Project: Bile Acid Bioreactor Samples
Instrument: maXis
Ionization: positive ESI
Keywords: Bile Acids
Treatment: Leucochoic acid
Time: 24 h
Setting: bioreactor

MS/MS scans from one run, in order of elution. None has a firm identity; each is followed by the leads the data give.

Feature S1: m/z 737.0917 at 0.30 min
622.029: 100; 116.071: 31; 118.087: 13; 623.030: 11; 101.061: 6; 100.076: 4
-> Fragments with one fitting formula: 118.087 C5H12NO2+, 116.071 C5H10NO2+, 101.061 C5H9O2+. No confident formula. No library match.

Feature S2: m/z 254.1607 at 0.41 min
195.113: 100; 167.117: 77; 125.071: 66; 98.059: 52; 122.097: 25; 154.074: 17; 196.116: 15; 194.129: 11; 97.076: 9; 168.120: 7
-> Tentatively Verpacamide A, NC(N)=NCCCC1NC(=O)C2CCCN2C1=O or a related isomer (C11H19N5O2, [M+H]+). Estimated probability 0.66.
Possible structures for C11H19N5O2 [M+H]+ (probability): Verpacamide A, NC(N)=NCCCC1NC(=O)C2CCCN2C1=O 0.66; other 0.34
Fragment ions: 195.113 C10H15N2O2+; 194.129 C10H16N3O+; 167.117 C9H15N2O+; 125.071 C6H9N2O+; 122.097 C8H12N+; 98.059 C5H8NO+; 97.076 C5H9N2+

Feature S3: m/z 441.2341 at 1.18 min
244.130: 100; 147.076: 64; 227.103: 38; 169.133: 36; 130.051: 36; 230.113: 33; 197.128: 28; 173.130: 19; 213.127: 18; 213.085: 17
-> Likely formula C20H32N4O7 ([M+H]+, ion C20H33N4O7+). Estimated probability 0.81.
Fragment ions: 244.130 C10H18N3O4+; 230.113 C9H16N3O4+; 227.103 C10H15N2O4+; 213.127 C15H17O+; 197.128 C10H17N2O2+; 173.130 C13H17+; 169.133 C9H17N2O+; 147.076 C5H11N2O3+; 130.051 C5H8NO3+

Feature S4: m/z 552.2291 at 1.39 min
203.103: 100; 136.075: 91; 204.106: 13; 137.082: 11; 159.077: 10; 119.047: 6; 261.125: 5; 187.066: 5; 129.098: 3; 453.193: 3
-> Tentatively CC(NC(=O)C(N)CC(=O)O)C(=O)NC(Cc1ccc(O)cc1)C(=O)N1CCCC1C(=O)NC(CO)C(=O)O or a related isomer (C24H33N5O10, [M+H]+). Estimated probability 0.51.
Possible structures for C24H33N5O10 [M+H]+ (probability): CC(NC(=O)C(N)CC(=O)O)C(=O)NC(Cc1ccc(O)cc1)C(=O)N1CCCC1C(=O)NC(CO)C(=O)O 0.23; NCC(=O)NC(CCC(=O)O)C(=O)NC(Cc1ccc(O)cc1)C(=O)N1CCCC1C(=O)NC(CO)C(=O)O (in silico) 0.03; other 0.74
Fragment ions: 203.103 C8H15N2O4+; 159.077 C6H11N2O3+; 136.075 C8H10NO+

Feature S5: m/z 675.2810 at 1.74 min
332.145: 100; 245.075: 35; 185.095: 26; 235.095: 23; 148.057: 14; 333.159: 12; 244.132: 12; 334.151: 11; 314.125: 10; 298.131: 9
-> Ion formula probably C27H43N6O14+. This scan alone may not settle the call. Estimated probability 0.71.
Fragment ions: 244.132 C15H18NO2+

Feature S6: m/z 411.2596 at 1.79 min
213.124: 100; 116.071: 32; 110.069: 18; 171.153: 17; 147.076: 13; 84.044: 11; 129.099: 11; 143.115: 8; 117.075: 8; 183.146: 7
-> Tentatively CC(C)C(N)C(=O)NC(C(=O)N1CCCC1C(=O)N1CCCC1C(=O)O)C(C)C or a related isomer (C20H34N4O5, [M+H]+). This scan alone may not settle the call. Estimated probability 0.64.
Possible structures for C20H34N4O5 [M+H]+ (probability): CC(C)C(N)C(=O)NC(C(=O)N1CCCC1C(=O)N1CCCC1C(=O)O)C(C)C 0.64; other 0.36
Fragment ions: 213.124 C10H17N2O3+; 147.076 C5H11N2O3+; 116.071 C5H10NO2+; 84.044 C4H6NO+

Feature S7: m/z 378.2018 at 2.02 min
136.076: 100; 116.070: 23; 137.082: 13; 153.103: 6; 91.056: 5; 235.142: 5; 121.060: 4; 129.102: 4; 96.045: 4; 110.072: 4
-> [M+H]+ of C19H27N3O5; probably Tyr-Val-Pro, CC(C)C(NC(=O)C(N)Cc1ccc(O)cc1)C(=O)N1CCCC1C(=O)O or a near isomer. Estimated probability 0.76.
Possible structures for C19H27N3O5 [M+H]+ (probability): Tyr-Val-Pro, CC(C)C(NC(=O)C(N)Cc1ccc(O)cc1)C(=O)N1CCCC1C(=O)O 0.76; other 0.24
Fragment ions: 235.142 C13H19N2O2+; 153.103 C8H13N2O+; 137.082 C5H13O4+; 136.076 C8H10NO+; 129.102 C6H13N2O+; 121.060 C3H9N2O3+; 116.070 C5H10NO2+; 96.045 C5H6NO+; 91.056 C7H7+

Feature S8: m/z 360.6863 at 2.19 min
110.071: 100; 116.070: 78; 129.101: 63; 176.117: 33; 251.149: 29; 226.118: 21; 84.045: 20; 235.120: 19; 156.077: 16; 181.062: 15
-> Fragments with one fitting formula: 116.070 C5H10NO2+, 84.045 C4H6NO+. No confident formula. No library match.

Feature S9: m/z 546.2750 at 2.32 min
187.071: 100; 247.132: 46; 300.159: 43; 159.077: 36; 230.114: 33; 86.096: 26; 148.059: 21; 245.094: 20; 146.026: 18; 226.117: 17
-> Likely formula C23H39N5O10 ([M+H]+, ion C23H40N5O10+). This scan alone may not settle the call. Estimated probability 0.90.
Fragment ions: 300.159 C18H22NO3+; 247.132 C15H19O3+; 230.114 C9H16N3O4+; 226.117 C10H16N3O3+; 187.071 C7H11N2O4+; 159.077 C6H11N2O3+; 86.096 C5H12N+

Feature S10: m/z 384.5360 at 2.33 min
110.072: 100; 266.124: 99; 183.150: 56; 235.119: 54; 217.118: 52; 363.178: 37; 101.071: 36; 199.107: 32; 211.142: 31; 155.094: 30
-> Fragments with one fitting formula: 101.071 C4H9N2O+. No confident formula. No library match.

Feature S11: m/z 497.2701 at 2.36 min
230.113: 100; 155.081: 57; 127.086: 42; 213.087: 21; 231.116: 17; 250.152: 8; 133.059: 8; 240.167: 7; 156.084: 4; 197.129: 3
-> Tentatively CCC(C)C(NC(=O)C1CCCN1C(=O)CN)C(=O)N1CCCC1C(=O)NC(CC(N)=O)C(=O)O or a related isomer (C22H36N6O7, [M+H]+). Estimated probability 0.52.
Possible structures for C22H36N6O7 [M+H]+ (probability): CCC(C)C(NC(=O)C1CCCN1C(=O)CN)C(=O)N1CCCC1C(=O)NC(CC(N)=O)C(=O)O 0.30; CC(C)CC(NC(=O)C1CCCN1C(=O)CN)C(=O)N1CCCC1C(=O)NC(CC(N)=O)C(=O)O (in silico) 0.10; other 0.60
Fragment ions: 250.152 C8H20N5O4+; 240.167 C7H22N5O4+; 230.113 C9H16N3O4+; 155.081 C7H11N2O2+; 127.086 C6H11N2O+

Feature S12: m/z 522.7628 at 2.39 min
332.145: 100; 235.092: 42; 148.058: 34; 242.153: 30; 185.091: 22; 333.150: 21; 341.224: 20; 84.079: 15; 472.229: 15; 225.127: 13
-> Fragments with one fitting formula: 84.079 C5H10N+. No confident formula. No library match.

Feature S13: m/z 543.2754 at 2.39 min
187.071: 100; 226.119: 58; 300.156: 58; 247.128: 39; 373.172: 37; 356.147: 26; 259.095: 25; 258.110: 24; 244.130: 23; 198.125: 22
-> Likely formula C23H38N6O9 ([M+H]+, ion C23H39N6O9+). Estimated probability 0.88.
Fragment ions: 226.119 C10H16N3O3+

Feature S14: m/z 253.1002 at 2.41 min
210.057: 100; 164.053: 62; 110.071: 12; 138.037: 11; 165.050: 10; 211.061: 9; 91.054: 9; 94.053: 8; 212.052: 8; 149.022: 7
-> Likely formula C12H16N2O2S ([M+H]+, ion C12H17N2O2S+). Estimated probability 0.72.
Fragment ions: 210.057 C10H12NO2S+; 165.050 C8H9N2S+; 164.053 C9H10NS+; 138.037 C7H8NS+; 91.054 C7H7+

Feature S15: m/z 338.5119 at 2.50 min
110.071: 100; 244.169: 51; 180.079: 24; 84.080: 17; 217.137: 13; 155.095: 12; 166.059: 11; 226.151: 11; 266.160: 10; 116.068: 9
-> Fragments with one fitting formula: 84.080 C5H10N+. No confident formula. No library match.

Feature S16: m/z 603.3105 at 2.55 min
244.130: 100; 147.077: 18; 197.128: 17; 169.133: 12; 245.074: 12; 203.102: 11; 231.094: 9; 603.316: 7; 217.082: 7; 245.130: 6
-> [M+H]+ of C29H42N6O8; probably CC(C)C(N)C(=O)N1CCCC1C(=O)NC(Cc1ccc(O)cc1)C(=O)N1CCCC1C(=O)NC(CCC(N)=O)C(=O)O or a near isomer. Estimated probability 0.73.
Possible structures for C29H42N6O8 [M+H]+ (probability): CC(C)C(N)C(=O)N1CCCC1C(=O)NC(Cc1ccc(O)cc1)C(=O)N1CCCC1C(=O)NC(CCC(N)=O)C(=O)O 0.73; other 0.27
Fragment ions: 603.316 precursor; 197.128 C10H17N2O2+; 169.133 C9H17N2O+; 147.077 C5H11N2O3+

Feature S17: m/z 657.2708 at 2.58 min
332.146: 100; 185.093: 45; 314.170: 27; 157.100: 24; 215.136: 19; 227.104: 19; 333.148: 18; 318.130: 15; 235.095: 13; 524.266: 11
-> Likely formula C27H40N6O13 ([M+H]+, ion C27H41N6O13+). This scan alone may not settle the call. Estimated probability 0.89.
Possible structures for C27H40N6O13 [M+H]+ (probability): CC(C)C(NC(=O)C(CC(=O)O)NC(=O)C1CCC(=O)N1)C(=O)N1CCCC1C(=O)NC(CO)C(=O)NC(CCC(=O)O)C(=O)O (in silico) 0.18; other 0.82
Fragment ions: 524.266 C24H38N5O8+; 185.093 C8H13N2O3+; 157.100 C12H13+

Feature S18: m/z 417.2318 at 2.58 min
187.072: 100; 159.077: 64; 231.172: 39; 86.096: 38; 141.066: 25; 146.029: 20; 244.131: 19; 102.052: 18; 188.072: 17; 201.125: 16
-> Fragments with one fitting formula: 86.096 C5H12N+. No confident formula. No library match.

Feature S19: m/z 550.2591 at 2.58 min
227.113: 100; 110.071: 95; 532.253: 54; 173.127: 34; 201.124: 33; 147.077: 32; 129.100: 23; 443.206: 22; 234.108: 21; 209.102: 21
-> No confident formula. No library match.

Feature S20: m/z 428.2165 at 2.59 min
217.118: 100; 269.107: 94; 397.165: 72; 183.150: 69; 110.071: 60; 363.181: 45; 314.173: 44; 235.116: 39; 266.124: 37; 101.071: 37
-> Fragments with one fitting formula: 101.071 C4H9N2O+. Ranked ion formulas (unconfirmed): C23H30N3O5+ (score 0.18, explains 93%). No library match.

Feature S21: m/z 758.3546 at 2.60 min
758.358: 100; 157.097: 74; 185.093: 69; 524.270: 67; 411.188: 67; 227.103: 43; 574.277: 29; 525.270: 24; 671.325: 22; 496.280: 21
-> Ion formula probably C32H52N7O14+. Estimated probability 0.68.
Fragment ions: 758.358 precursor; 671.325 C29H47N6O12+; 185.093 C8H13N2O3+; 157.097 C7H13N2O2+

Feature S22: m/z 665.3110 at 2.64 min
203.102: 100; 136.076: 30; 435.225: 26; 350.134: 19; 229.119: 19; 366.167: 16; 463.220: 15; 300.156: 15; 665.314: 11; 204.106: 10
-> Likely formula C30H44N6O11 ([M+H]+, ion C30H45N6O11+). Estimated probability 0.77.
Fragment ions: 665.314 precursor; 136.076 C8H10NO+

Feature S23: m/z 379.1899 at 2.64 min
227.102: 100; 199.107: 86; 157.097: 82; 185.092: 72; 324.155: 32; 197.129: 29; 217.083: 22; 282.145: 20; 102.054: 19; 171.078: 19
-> Fragments with one fitting formula: 102.054 C4H8NO2+. No confident formula. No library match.

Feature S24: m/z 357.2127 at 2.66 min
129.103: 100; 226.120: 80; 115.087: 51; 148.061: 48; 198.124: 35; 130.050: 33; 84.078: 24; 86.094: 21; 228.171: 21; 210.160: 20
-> Likely formula C16H28N4O5 ([M+H]+, ion C16H29N4O5+). Estimated probability 0.89.
Possible structures for C16H28N4O5 [M+H]+ (probability): Pro-Gln-Ile, CCC(C)C(NC(=O)C(CCC(N)=O)NC(=O)C1CCCN1)C(=O)O 0.16; other 0.84
Fragment ions: 228.171 C11H22N3O2+; 210.160 C11H20N3O+; 198.124 C9H16N3O2+; 148.061 C5H10NO4+; 130.050 C5H8NO3+; 129.103 C6H13N2O+; 115.087 C5H11N2O+

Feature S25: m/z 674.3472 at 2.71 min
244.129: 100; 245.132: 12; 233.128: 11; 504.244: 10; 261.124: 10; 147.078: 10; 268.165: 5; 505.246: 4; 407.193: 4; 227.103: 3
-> Tentatively CC(N)C(=O)NC(C(=O)N1CCCC1C(=O)NC(Cc1ccc(O)cc1)C(=O)N1CCCC1C(=O)NC(CCC(N)=O)C(=O)O)C(C)C or a related isomer (C32H47N7O9, [M+H]+). Estimated probability 0.50.
Possible structures for C32H47N7O9 [M+H]+ (probability): CC(N)C(=O)NC(C(=O)N1CCCC1C(=O)NC(Cc1ccc(O)cc1)C(=O)N1CCCC1C(=O)NC(CCC(N)=O)C(=O)O)C(C)C 0.50; other 0.50
Fragment ions: 268.165 C13H22N3O3+; 261.124 C14H17N2O3+; 233.128 C13H17N2O2+; 147.078 C5H11N2O3+

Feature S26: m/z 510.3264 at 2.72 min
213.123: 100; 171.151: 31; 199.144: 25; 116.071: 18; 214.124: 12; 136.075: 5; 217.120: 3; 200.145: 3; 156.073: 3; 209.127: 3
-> [M+H]+ of C25H43N5O6; probably CC(C)C(N)C(=O)NC(C(=O)NC(C(=O)N1CCCC1C(=O)N1CCCC1C(=O)O)C(C)C)C(C)C or a near isomer. Class: Polypeptides. Estimated probability 0.75.
Possible structures for C25H43N5O6 [M+H]+ (probability): CC(C)C(N)C(=O)NC(C(=O)NC(C(=O)N1CCCC1C(=O)N1CCCC1C(=O)O)C(C)C)C(C)C 0.75; other 0.25
Fragment ions: 213.123 C10H17N2O3+; 199.144 C10H19N2O2+; 171.151 C9H19N2O+; 136.075 C8H10NO+; 116.071 C5H10NO2+

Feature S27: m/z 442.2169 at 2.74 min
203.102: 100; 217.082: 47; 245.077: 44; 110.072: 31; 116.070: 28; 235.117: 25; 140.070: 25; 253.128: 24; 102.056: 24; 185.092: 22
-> Fragments with one fitting formula: 116.070 C5H10NO2+, 102.056 C4H8NO2+. No confident formula. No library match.

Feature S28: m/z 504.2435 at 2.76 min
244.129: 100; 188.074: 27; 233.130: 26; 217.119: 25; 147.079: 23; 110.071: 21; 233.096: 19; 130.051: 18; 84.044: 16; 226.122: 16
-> No confident formula. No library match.

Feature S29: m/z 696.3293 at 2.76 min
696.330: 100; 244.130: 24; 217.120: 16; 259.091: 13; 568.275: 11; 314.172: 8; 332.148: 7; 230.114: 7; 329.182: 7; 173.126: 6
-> Likely formula C32H47N7O9 ([M+Na]+, ion C32H47N7NaO9+). Another ion of the same compound would help confirm this. Estimated probability 0.77.

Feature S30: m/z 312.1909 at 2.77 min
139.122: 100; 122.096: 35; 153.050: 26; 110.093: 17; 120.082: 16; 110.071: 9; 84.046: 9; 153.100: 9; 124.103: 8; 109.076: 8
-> Fragments with one fitting formula: 109.076 C6H9N2+, 84.046 C4H6NO+. Ranked ion formulas (unconfirmed): C15H26N3O4+ (score 0.16, explains 79%). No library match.
